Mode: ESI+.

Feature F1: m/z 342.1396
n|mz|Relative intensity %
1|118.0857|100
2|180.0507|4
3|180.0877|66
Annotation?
Ion formula probably C12H24NO10+. This ion alone may not settle the call. Estimated probability 0.66. RT 1.8 min.

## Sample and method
Organism or sample type: Sorghum bicolor
Mass spectrometer: Orbitrap Fusion
Material: root
Strain: accession PI29
Method: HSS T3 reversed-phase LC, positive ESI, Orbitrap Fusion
Title: Sorghum Root Metabolomics
